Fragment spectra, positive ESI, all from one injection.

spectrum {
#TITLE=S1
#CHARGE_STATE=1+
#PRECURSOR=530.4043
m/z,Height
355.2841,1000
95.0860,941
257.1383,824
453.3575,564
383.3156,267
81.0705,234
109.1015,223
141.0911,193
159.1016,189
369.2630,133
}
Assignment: Ion formula probably C29H56NO7+. It comes off at 6.8 min.
Peaks:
- 453.3575 C27H49O5+ (loss of C2H7NO2)
- 383.3156 C23H43O4+ (loss of C6H13NO3)
- 369.2630 C21H37O5+ (loss of C8H19NO2)
- 355.2841 C21H39O4+ (loss of C8H17NO3)
- 257.1383 C13H21O5+
- 159.1016 C8H15O3+
- 141.0911 C8H13O2+
- 109.1015 C8H13+
- 95.0860 C7H11+
- 81.0705 C6H9+

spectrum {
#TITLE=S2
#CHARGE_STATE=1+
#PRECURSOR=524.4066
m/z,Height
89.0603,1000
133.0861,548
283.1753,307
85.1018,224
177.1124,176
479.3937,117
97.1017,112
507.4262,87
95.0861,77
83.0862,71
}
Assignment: By mass alone: 97.1017 C7H13+, 95.0861 C7H11+, 89.0603 C4H9O2+, 85.1018 C6H13+, 83.0862 C6H11+. It comes off at 6.8 min.

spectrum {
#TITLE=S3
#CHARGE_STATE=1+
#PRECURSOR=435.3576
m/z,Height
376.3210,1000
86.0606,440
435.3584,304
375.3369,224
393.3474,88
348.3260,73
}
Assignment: Ion formula probably C26H47N2O3+. It comes off at 6.8 min.
Peaks:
- 435.3584 precursor
- 393.3474 C24H45N2O2+ (loss of C2H2O)
- 376.3210 C24H42NO2+ (loss of C2H5NO)
- 375.3369 C24H43N2O+ (loss of C2H4O2)
- 348.3260 C23H42NO+ (loss of C3H5NO2)
- 86.0606 C4H8NO+
Candidates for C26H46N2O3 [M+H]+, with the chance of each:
- CCCCCCCCCCCCC1C(=O)NC2(CC(C)(C)N(C(C)=O)C(C)(C)C2)C1=O, p=0.08
- not listed, p=0.92

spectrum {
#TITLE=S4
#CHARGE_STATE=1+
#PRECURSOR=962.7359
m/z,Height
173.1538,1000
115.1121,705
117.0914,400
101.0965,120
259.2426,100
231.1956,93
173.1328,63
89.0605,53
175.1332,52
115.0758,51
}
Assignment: Ion formula probably C49H104NO16+. It comes off at 6.8 min.
Peaks:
- 259.2426 C19H31+
- 231.1956 C13H27O3+
- 175.1332 C9H19O3+
- 173.1538 C10H21O2+
- 173.1328 C13H17+
- 117.0914 C6H13O2+
- 115.1121 C7H15O+
- 115.0758 C6H11O2+
- 101.0965 C6H13O+
- 89.0605 C4H9O2+
Candidates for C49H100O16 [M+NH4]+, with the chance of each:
- CCCCOCC(C)OCC(C)OCC(C)OCC(C)OCC(C)OCC(C)OCC(C)OCC(C)OCC(C)OCC(C)OCC(C)OCC(C)OCC(C)OCC(C)OCC(C)O (in silico), p=0.13
- not listed, p=0.87

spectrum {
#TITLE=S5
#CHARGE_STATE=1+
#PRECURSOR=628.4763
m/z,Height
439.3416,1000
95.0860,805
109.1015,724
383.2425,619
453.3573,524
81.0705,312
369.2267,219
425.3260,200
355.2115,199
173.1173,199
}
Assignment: Ion formula probably C35H66NO8+. It comes off at 6.8 min.
Peaks:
- 453.3573 C27H49O5+ (loss of C8H17NO3)
- 439.3416 C26H47O5+ (loss of C9H19NO3)
- 425.3260 C25H45O5+
- 383.2425 C21H35O6+
- 369.2267 C20H33O6+
- 355.2115 C19H31O6+
- 173.1173 C9H17O3+
- 109.1015 C8H13+
- 95.0860 C7H11+
- 81.0705 C6H9+

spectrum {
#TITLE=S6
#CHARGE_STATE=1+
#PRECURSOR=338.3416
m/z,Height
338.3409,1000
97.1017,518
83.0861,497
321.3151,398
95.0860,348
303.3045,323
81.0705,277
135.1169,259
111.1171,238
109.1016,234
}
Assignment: C22H44NO+; most likely C22H43NO as [M+H]+. No structure assigned. Class: Fatty Acyls. It comes off at 6.8 min.
Peaks:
- 338.3409 precursor
- 321.3151 C22H41O+ (loss of NH3)
- 303.3045 C22H39+ (loss of H2O + NH3)
- 135.1169 C10H15+
- 111.1171 C8H15+
- 109.1016 C8H13+
- 97.1017 C7H13+
- 95.0860 C7H11+
- 83.0861 C6H11+
- 81.0705 C6H9+

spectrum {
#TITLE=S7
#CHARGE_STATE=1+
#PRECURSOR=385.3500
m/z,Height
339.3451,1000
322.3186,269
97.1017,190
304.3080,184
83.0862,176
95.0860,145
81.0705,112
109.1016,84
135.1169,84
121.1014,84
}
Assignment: Mass differences fit CH2O2 to 339.3451. By mass alone: 135.1169 C10H15+, 121.1014 C9H13+, 109.1016 C8H13+, 97.1017 C7H13+, 95.0860 C7H11+, 83.0862 C6H11+, 81.0705 C6H9+. It comes off at 6.8 min.

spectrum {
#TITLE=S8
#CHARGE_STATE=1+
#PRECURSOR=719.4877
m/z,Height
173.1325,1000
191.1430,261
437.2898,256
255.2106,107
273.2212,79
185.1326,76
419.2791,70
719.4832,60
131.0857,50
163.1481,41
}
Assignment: Formula candidates: C45H67O7+ (95% of fragment height). The first would be C45H66O7 as [M+H]+. If C45H67O7+: assigned ions: 437.2898 C25H41O6+, 419.2791 C25H39O5+, 273.2212 C19H29O+, 255.2106 C19H27+, 191.1430 C13H19O+, 185.1326 C14H17+, 173.1325 C13H17+, 163.1481 C12H19+, 131.0857 C10H11+. It comes off at 6.9 min.

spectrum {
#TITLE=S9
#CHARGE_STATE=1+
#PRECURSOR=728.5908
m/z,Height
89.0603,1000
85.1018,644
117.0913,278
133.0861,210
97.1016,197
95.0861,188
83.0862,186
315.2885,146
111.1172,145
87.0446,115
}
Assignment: [M+NH4]+ of C38H78O11; a weak lead is CCCCCCCCCCCCCCCCCCOCCOCCOCCOCCOCCOCCOCCOCCOCCOCCO or something close to it. Class: Organooxygen compounds. It comes off at 6.9 min.
Peaks:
- 117.0913 C6H13O2+
- 111.1172 C8H15+
- 97.1016 C7H13+
- 95.0861 C7H11+
- 87.0446 C4H7O2+
- 85.1018 C6H13+
- 83.0862 C6H11+
Candidates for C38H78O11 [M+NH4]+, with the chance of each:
- CCCCCCCCCCCCCOCC(C)OCC(C)OCC(C)OCC(C)OCC(C)OCCOCCOCCOCCOCCO, p=0.13
- CCCCCCCCCCCCCCOCC(C)OCC(C)OCC(C)OCC(C)OCCOCCOCCOCCOCCOCCO, p=0.06
- CCCCCCCCCCCCCCCCCCOCCOCCOCCOCCOCCOCCOCCOCCOCCOCCO, p=0.05
- not listed, p=0.76

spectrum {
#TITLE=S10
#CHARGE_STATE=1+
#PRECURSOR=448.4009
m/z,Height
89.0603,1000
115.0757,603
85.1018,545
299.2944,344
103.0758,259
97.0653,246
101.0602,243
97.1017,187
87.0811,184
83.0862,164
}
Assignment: Ion formula probably C25H54NO5+. Another ion of the same compound would help confirm this. It comes off at 6.9 min.
Peaks:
- 299.2944 C19H39O2+ (loss of C6H15NO3)
- 115.0757 C6H11O2+
- 103.0758 C5H11O2+
- 101.0602 C5H9O2+
- 97.1017 C7H13+
- 97.0653 C6H9O+
- 87.0811 C5H11O+
- 85.1018 C6H13+
- 83.0862 C6H11+

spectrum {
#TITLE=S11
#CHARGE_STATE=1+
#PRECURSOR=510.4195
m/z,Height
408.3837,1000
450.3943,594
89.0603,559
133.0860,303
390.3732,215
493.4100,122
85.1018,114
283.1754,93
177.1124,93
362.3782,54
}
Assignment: By mass alone: 89.0603 C4H9O2+, 85.1018 C6H13+. It comes off at 6.9 min.

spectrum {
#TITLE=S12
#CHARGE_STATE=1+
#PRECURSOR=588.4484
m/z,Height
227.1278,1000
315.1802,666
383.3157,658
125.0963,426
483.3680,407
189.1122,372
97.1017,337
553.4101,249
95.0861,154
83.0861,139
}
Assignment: Ion formula probably C32H62NO8+. It comes off at 6.9 min.
Peaks:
- 553.4101 C32H57O7+ (loss of H2O + NH3)
- 483.3680 C28H51O6+ (loss of C4H11NO2)
- 383.3157 C23H43O4+
- 315.1802 C16H27O6+
- 227.1278 C12H19O4+
- 189.1122 C9H17O4+
- 125.0963 C8H13O+
- 97.1017 C7H13+
- 95.0861 C7H11+
- 83.0861 C6H11+

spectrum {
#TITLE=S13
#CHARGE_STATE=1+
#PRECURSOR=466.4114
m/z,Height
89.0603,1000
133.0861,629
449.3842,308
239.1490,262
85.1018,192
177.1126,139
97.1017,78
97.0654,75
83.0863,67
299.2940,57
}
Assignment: [M+NH4]+ of C25H52O6; a weak lead is CCCCCCCCCCCCCCCOCCOCCOCCOCCOCCO or something close to it. Class: Organooxygen compounds. It comes off at 6.9 min.
Peaks:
- 449.3842 C25H53O6+ (loss of NH3)
- 239.1490 C10H23O6+
- 97.1017 C7H13+
- 97.0654 C6H9O+
- 85.1018 C6H13+
- 83.0863 C6H11+
Candidates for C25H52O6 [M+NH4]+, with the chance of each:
- CCCCCCCCCCCCCCCOCCOCCOCCOCCOCCO, p=0.52
- not listed, p=0.48

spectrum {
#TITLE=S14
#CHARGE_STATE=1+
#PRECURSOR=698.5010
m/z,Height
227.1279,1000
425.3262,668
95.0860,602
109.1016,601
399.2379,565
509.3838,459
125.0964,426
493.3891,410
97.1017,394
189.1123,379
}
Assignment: By mass alone: 109.1016 C8H13+, 97.1017 C7H13+, 95.0860 C7H11+. Formula candidates: C42H68NO7+ (95% of fragment height). It comes off at 6.9 min.

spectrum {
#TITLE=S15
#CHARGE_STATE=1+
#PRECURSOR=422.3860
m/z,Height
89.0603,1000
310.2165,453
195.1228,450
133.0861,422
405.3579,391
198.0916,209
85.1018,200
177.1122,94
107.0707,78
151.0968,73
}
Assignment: [M+NH4]+ of C23H48O5; a weak lead is 2-[2-[2-(2-pentadecoxyethoxy)ethoxy]ethoxy]ethanol, CCCCCCCCCCCCCCCOCCOCCOCCOCCO or something close to it. Class: Organooxygen compounds. It comes off at 6.9 min.
Peaks:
- 405.3579 C23H49O5+ (loss of NH3)
- 195.1228 C8H19O5+
- 151.0968 C6H15O4+
- 107.0707 C4H11O3+
- 85.1018 C6H13+
Candidates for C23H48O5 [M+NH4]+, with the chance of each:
- 2-[2-[2-(2-pentadecoxyethoxy)ethoxy]ethoxy]ethanol, CCCCCCCCCCCCCCCOCCOCCOCCOCCO, p=0.52
- not listed, p=0.48

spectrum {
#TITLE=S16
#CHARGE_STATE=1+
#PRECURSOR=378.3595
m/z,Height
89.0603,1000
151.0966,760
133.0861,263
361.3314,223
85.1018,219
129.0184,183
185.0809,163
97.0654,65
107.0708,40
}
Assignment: [M+NH4]+ of C21H44O4; a weak lead is 2-[2-(2-pentadecoxyethoxy)ethoxy]ethanol, CCCCCCCCCCCCCCCOCCOCCOCCO or something close to it. Class: Organooxygen compounds. It comes off at 6.9 min.
Peaks:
- 361.3314 C21H45O4+ (loss of NH3)
- 151.0966 C6H15O4+
- 107.0708 C4H11O3+
- 97.0654 C6H9O+
- 85.1018 C6H13+
Candidates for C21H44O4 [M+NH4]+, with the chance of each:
- 2-[2-(2-pentadecoxyethoxy)ethoxy]ethanol, CCCCCCCCCCCCCCCOCCOCCOCCO, p=0.64
- not listed, p=0.36

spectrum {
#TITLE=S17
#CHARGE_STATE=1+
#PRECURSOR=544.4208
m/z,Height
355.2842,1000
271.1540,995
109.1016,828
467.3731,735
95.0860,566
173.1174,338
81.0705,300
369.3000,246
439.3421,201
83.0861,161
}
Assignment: Ion formula probably C30H58NO7+. It comes off at 7.0 min.
Peaks:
- 467.3731 C28H51O5+ (loss of C2H7NO2)
- 439.3421 C26H47O5+ (loss of C4H11NO2)
- 369.3000 C22H41O4+ (loss of C8H17NO3)
- 355.2842 C21H39O4+ (loss of C9H19NO3)
- 271.1540 C14H23O5+
- 173.1174 C9H17O3+
- 109.1016 C8H13+
- 95.0860 C7H11+
- 83.0861 C6H11+
- 81.0705 C6H9+

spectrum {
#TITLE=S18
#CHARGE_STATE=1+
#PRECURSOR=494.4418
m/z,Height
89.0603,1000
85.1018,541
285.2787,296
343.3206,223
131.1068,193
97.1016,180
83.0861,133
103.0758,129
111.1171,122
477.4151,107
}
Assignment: [M+NH4]+ of C27H56O6; a weak lead is CCCCCCCCCCCCCCOCC(C)OCC(C)OCC(C)OCCOCCO or something close to it. It comes off at 7.0 min.
Peaks:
- 477.4151 C27H57O6+ (loss of NH3)
- 131.1068 C7H15O2+
- 111.1171 C8H15+
- 103.0758 C5H11O2+
- 97.1016 C7H13+
- 85.1018 C6H13+
- 83.0861 C6H11+
Candidates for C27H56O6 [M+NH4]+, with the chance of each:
- CCCCCCCCCCCCCCOCC(C)OCC(C)OCC(C)OCCOCCO, p=0.25
- CCCCCCCCCCCCCCOCCOCCOCC(C)OCCOCCOCC (in silico), p=0.04
- not listed, p=0.71

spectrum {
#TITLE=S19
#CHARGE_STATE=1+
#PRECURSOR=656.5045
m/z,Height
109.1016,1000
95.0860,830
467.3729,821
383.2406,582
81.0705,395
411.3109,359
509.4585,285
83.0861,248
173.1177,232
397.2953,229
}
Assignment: By mass alone: 109.1016 C8H13+, 95.0860 C7H11+, 83.0861 C6H11+, 81.0705 C6H9+. It comes off at 7.0 min.

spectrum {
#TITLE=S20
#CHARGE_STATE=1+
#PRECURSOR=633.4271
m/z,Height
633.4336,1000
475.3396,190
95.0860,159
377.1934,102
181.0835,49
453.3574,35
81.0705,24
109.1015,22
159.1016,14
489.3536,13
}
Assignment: By mass alone: 109.1015 C8H13+, 95.0860 C7H11+, 81.0705 C6H9+. It comes off at 7.0 min.

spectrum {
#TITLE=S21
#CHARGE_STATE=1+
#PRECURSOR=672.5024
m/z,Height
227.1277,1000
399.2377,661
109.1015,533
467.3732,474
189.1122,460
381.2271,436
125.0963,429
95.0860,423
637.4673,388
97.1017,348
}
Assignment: Ion formula probably C37H70NO9+. It comes off at 7.0 min.
Peaks:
- 637.4673 C37H65O8+ (loss of H2O + NH3)
- 467.3732 C28H51O5+
- 399.2377 C21H35O7+
- 227.1277 C12H19O4+
- 189.1122 C9H17O4+
- 125.0963 C8H13O+
- 109.1015 C8H13+
- 97.1017 C7H13+
- 95.0860 C7H11+

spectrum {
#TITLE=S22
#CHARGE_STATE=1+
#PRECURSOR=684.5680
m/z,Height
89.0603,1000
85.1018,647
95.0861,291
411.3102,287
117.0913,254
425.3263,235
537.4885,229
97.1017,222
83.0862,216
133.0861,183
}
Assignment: By mass alone: 97.1017 C7H13+, 95.0861 C7H11+, 89.0603 C4H9O2+, 85.1018 C6H13+, 83.0862 C6H11+. It comes off at 7.0 min.

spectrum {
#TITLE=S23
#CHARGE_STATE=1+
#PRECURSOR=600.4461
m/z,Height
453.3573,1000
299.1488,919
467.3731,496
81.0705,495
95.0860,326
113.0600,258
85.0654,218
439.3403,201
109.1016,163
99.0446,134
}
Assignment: Formula candidates: C33H62NO8+ (92% of fragment height). If C33H62NO8+: peaks explained: 467.3731 C28H51O5+, 453.3573 C27H49O5+, 299.1488 C15H23O6+, 113.0600 C6H9O2+, 109.1016 C8H13+, 99.0446 C5H7O2+, 95.0860 C7H11+, 85.0654 C5H9O+, 81.0705 C6H9+. It comes off at 7.0 min.

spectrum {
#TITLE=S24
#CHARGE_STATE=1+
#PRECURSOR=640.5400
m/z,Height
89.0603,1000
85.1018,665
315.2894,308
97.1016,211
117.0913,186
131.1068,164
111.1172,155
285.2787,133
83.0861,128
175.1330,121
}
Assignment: C34H74NO9+; most likely C34H70O9 as [M+NH4]+. No structure assigned. Class: Organooxygen compounds. It comes off at 7.0 min.
Peaks:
- 315.2894 C19H39O3+
- 285.2787 C18H37O2+
- 175.1330 C9H19O3+
- 131.1068 C7H15O2+
- 117.0913 C6H13O2+
- 111.1172 C8H15+
- 97.1016 C7H13+
- 85.1018 C6H13+
- 83.0861 C6H11+
Candidates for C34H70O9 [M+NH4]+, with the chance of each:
- CCCCCCCCCCCCOCC(C)OCC(C)OCC(C)OCC(C)OCC(C)OCC(C)OCCOCCO, p=0.10
- not listed, p=0.90

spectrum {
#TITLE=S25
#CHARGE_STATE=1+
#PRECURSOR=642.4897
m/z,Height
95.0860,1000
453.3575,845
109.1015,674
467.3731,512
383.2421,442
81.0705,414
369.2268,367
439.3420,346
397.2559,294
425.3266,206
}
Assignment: Ion formula probably C36H68NO8+. It comes off at 7.0 min.
Peaks:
- 467.3731 C28H51O5+ (loss of C8H17NO3)
- 453.3575 C27H49O5+ (loss of C9H19NO3)
- 439.3420 C26H47O5+
- 425.3266 C25H45O5+
- 383.2421 C21H35O6+
- 369.2268 C20H33O6+
- 109.1015 C8H13+
- 95.0860 C7H11+
- 81.0705 C6H9+

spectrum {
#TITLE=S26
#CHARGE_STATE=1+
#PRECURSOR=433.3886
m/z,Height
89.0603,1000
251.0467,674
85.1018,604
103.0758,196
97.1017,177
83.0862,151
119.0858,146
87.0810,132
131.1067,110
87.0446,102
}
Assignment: C25H53O5+; most likely C25H52O5 as [M+H]+. No structure assigned. Class: Organooxygen compounds. This scan alone may not settle the call. It comes off at 7.0 min.
Peaks:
- 131.1067 C7H15O2+
- 119.0858 C9H11+
- 103.0758 C5H11O2+
- 97.1017 C7H13+
- 87.0810 C5H11O+
- 87.0446 C4H7O2+
- 85.1018 C6H13+
- 83.0862 C6H11+
Candidates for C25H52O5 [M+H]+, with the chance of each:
- CCCCCCCCCCCCCOCC(C)OCC(C)OCC(C)OCC(C)O (in silico), p=0.15
- not listed, p=0.85

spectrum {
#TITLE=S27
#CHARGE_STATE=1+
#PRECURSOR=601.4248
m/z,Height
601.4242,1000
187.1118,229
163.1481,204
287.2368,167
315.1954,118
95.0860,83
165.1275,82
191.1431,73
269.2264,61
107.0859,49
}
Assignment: Ion formula probably C40H57O4+. It comes off at 7.0 min.
Peaks:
- 601.4242 precursor
- 315.1954 C20H27O3+
- 287.2368 C20H31O+
- 269.2264 C20H29+
- 191.1431 C13H19O+
- 187.1118 C13H15O+
- 165.1275 C11H17O+
- 163.1481 C12H19+
- 107.0859 C8H11+
- 95.0860 C7H11+

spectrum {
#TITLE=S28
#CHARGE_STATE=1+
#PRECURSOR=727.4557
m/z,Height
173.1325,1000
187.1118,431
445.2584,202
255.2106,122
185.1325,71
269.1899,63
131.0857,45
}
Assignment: By mass alone: 173.1325 C13H17+. Formula candidates: C46H63O7+ (100% of fragment height). It comes off at 7.0 min.

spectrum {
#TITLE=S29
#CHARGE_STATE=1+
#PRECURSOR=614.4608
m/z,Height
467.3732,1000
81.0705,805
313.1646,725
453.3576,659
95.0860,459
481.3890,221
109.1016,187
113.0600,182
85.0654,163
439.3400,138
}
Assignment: Ion formula probably C34H64NO8+. It comes off at 7.1 min.
Peaks:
- 481.3890 C29H53O5+ (loss of C5H11NO3)
- 467.3732 C28H51O5+ (loss of C6H13NO3)
- 453.3576 C27H49O5+ (loss of C7H15NO3)
- 313.1646 C16H25O6+
- 113.0600 C6H9O2+
- 109.1016 C8H13+
- 95.0860 C7H11+
- 85.0654 C5H9O+
- 81.0705 C6H9+

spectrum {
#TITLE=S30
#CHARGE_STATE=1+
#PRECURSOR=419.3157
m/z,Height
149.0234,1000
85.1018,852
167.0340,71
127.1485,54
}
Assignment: [M+H]+ of C26H42O4; a weak lead is Diisononyl phthalate, CC(C)CCCCCCOC(=O)c1ccccc1C(=O)OCCCCCCC(C)C or something close to it. Class: Benzene and substituted derivatives. It comes off at 7.1 min.
Peaks:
- 167.0340 C8H7O4+
- 149.0234 C8H5O3+
- 127.1485 C9H19+
- 85.1018 C6H13+
Candidates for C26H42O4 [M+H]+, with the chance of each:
- Diisononyl phthalate, CC(C)CCCCCCOC(=O)c1ccccc1C(=O)OCCCCCCC(C)C, p=0.51
- Bis(3,5,5-trimethylhexyl) phthalate, CC(CCOC(=O)c1ccccc1C(=O)OCCC(C)CC(C)(C)C)CC(C)(C)C, p=0.06
- Dinonyl phthalate, CCCCCCCCCOC(=O)c1ccccc1C(=O)OCCCCCCCCC, p=0.05
- not listed, p=0.38

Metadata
Instrument: Q Exactive
Sample: run type: blank
Data set: Non-targeted metabolomics of diatom culture extracts
Tags: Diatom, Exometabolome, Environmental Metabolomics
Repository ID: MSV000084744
